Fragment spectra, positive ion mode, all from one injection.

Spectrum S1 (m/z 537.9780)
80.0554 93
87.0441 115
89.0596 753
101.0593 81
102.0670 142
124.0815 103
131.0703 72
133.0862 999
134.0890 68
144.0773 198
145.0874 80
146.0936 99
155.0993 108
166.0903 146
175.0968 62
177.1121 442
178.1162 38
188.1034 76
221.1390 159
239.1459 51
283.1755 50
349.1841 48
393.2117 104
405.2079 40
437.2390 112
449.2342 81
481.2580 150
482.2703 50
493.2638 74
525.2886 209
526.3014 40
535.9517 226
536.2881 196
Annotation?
Small ions: 133.0862 C6H13O3+, 131.0703 C6H11O3+, 101.0593 C5H9O2+, 89.0596 C4H9O2+, 87.0441 C4H7O2+. Commonly read as 133.0862 (polyethylene glycol unit), 89.0596 (polyethylene glycol unit), though other structures fit. tR 4.3 min.

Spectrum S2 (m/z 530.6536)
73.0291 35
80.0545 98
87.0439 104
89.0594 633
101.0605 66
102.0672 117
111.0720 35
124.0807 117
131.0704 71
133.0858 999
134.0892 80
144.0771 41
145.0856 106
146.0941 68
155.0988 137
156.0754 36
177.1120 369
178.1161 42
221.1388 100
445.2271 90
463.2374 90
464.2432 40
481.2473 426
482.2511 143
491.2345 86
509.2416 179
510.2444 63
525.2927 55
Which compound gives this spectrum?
Small ions: 145.0856 C7H13O3+, 133.0858 C6H13O3+, 131.0704 C6H11O3+, 89.0594 C4H9O2+, 87.0439 C4H7O2+. Commonly read as 133.0858 (polyethylene glycol unit), 89.0594 (polyethylene glycol unit), though other structures fit. tR 4.3 min.

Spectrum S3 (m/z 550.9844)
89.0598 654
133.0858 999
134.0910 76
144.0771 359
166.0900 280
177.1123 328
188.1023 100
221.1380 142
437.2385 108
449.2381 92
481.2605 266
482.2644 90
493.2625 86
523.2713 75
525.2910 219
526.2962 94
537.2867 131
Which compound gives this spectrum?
Small ions: 133.0858 C6H13O3+, 89.0598 C4H9O2+. Commonly read as 133.0858 (polyethylene glycol unit), 89.0598 (polyethylene glycol unit), though other structures fit. tR 4.3 min.

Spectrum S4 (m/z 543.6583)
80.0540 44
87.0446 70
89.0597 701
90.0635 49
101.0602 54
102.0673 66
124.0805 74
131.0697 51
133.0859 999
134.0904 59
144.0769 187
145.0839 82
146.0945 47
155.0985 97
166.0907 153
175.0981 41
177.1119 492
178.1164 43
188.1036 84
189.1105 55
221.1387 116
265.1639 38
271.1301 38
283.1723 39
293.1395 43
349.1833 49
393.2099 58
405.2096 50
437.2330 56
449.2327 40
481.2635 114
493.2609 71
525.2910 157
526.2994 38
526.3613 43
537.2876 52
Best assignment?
Small ions: 144.0769 C5H10N3O2+, 133.0859 C6H13O3+, 131.0697 C6H11O3+, 101.0602 C5H9O2+, 89.0597 C4H9O2+. Commonly read as 133.0859 (polyethylene glycol unit), 89.0597 (polyethylene glycol unit), though other structures fit. tR 4.3 min.

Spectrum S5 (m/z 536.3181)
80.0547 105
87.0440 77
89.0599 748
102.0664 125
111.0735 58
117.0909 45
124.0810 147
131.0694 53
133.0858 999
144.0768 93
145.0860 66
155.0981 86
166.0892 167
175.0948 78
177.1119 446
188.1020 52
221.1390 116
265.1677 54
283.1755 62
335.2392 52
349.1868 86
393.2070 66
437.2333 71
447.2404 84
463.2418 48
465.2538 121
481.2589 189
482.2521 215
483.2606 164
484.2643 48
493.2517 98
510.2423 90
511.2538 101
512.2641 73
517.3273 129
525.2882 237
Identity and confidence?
Small ions: 145.0860 C7H13O3+, 144.0768 C5H10N3O2+, 133.0858 C6H13O3+, 102.0664 C3H8N3O+, 89.0599 C4H9O2+, 87.0440 C4H7O2+. Commonly read as 133.0858 (polyethylene glycol unit), 89.0599 (polyethylene glycol unit), though other structures fit. tR 4.3 min.

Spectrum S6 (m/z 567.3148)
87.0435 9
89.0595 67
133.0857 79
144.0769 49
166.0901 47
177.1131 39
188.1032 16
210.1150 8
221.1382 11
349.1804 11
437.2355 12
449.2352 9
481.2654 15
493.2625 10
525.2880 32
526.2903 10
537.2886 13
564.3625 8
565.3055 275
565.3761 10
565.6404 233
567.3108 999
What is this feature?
Small ions: 144.0769 C5H10N3O2+, 133.0857 C6H13O3+, 89.0595 C4H9O2+. Commonly read as 133.0857 (polyethylene glycol unit), 89.0595 (polyethylene glycol unit), though other structures fit. tR 4.3 min.

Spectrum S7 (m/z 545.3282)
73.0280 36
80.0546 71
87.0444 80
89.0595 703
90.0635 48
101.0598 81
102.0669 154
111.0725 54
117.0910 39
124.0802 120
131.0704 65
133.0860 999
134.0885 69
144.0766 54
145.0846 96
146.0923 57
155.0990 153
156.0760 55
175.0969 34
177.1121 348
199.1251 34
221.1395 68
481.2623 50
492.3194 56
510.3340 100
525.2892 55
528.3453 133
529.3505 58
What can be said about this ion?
Small ions: 156.0760 C6H10N3O2+, 146.0923 C5H12N3O2+, 144.0766 C5H10N3O2+, 133.0860 C6H13O3+, 131.0704 C6H11O3+, 101.0598 C5H9O2+, 89.0595 C4H9O2+, 87.0444 C4H7O2+. Commonly read as 133.0860 (polyethylene glycol unit), 89.0595 (polyethylene glycol unit), though other structures fit. tR 4.3 min.

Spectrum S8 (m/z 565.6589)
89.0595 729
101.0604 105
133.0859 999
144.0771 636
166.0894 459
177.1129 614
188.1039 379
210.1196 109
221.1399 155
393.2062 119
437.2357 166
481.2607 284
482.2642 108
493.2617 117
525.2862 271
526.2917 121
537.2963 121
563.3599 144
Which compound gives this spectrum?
Small ions: 133.0859 C6H13O3+, 89.0595 C4H9O2+. Commonly read as 133.0859 (polyethylene glycol unit), 89.0595 (polyethylene glycol unit), though other structures fit. tR 4.3 min.

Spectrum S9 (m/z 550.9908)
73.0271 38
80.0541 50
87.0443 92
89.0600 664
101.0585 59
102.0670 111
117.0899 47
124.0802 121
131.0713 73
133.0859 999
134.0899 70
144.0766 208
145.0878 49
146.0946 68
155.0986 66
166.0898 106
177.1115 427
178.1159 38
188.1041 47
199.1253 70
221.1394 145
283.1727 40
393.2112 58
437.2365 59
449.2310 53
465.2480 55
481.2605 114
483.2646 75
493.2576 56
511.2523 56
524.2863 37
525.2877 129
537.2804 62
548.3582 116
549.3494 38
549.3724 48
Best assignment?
Small ions: 144.0766 C5H10N3O2+, 133.0859 C6H13O3+, 89.0600 C4H9O2+, 87.0443 C4H7O2+. Commonly read as 133.0859 (polyethylene glycol unit), 89.0600 (polyethylene glycol unit), though other structures fit. tR 4.3 min.

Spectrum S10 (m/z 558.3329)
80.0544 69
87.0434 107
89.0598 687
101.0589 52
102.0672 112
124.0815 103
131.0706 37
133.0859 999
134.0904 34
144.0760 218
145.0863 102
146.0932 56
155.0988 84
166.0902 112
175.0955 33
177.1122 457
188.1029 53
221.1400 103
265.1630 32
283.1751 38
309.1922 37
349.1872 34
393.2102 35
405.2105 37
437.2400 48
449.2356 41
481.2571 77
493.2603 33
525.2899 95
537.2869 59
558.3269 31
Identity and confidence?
Small ions: 145.0863 C7H13O3+, 144.0760 C5H10N3O2+, 133.0859 C6H13O3+, 89.0598 C4H9O2+, 87.0434 C4H7O2+. Commonly read as 133.0859 (polyethylene glycol unit), 89.0598 (polyethylene glycol unit), though other structures fit. tR 4.3 min.

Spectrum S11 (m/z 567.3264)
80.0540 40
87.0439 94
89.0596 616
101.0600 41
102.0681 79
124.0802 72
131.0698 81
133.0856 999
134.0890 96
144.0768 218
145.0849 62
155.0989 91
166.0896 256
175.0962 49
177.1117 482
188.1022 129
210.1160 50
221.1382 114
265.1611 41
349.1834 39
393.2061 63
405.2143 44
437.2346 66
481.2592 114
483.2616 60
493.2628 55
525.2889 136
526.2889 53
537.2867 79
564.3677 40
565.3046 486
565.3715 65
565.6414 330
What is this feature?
Small ions: 144.0768 C5H10N3O2+, 133.0856 C6H13O3+, 131.0698 C6H11O3+, 89.0596 C4H9O2+, 87.0439 C4H7O2+. Commonly read as 133.0856 (polyethylene glycol unit), 89.0596 (polyethylene glycol unit), though other structures fit. tR 4.3 min.

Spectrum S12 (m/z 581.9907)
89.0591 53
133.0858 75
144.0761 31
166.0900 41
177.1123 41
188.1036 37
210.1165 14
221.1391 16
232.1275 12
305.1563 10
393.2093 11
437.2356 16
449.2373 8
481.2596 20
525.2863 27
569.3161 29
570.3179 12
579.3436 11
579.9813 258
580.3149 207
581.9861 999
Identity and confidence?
Small ions: 144.0761 C5H10N3O2+, 133.0858 C6H13O3+, 89.0591 C4H9O2+. Commonly read as 133.0858 (polyethylene glycol unit), 89.0591 (polyethylene glycol unit), though other structures fit. tR 4.3 min.

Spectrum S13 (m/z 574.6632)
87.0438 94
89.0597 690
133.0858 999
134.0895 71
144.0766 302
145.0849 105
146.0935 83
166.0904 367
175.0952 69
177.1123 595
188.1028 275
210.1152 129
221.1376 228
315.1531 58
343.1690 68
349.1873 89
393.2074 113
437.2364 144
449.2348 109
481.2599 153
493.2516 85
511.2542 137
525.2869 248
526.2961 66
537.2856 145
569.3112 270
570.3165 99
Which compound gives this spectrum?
Small ions: 144.0766 C5H10N3O2+, 133.0858 C6H13O3+, 89.0597 C4H9O2+, 87.0438 C4H7O2+. Commonly read as 133.0858 (polyethylene glycol unit), 89.0597 (polyethylene glycol unit), though other structures fit. tR 4.3 min.

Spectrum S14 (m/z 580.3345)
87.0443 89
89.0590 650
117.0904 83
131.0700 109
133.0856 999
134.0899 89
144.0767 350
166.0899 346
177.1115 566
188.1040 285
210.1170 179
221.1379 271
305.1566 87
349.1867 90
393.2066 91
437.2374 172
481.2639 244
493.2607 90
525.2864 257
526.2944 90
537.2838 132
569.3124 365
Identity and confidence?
Small ions: 144.0767 C5H10N3O2+, 133.0856 C6H13O3+, 131.0700 C6H11O3+, 89.0590 C4H9O2+, 87.0443 C4H7O2+. Commonly read as 133.0856 (polyethylene glycol unit), 89.0590 (polyethylene glycol unit), though other structures fit. tR 4.3 min.

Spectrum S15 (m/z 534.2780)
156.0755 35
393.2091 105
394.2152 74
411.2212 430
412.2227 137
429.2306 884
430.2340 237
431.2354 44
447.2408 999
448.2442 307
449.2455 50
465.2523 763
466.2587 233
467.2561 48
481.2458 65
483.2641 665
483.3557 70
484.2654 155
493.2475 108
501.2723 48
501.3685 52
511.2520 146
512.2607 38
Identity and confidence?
Unassigned. tR 4.3 min.

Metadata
Organism or sample type: Homo sapiens
MS platform: maXis
Preparation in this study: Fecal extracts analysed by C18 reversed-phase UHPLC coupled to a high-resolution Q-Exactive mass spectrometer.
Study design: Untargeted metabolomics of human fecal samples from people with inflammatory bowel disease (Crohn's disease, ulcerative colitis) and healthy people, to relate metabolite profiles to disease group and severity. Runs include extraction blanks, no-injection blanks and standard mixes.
Clinical group: Crohn's disease
Material: feces
Data set: IBD Severity Part 2 Human Samples
Accession: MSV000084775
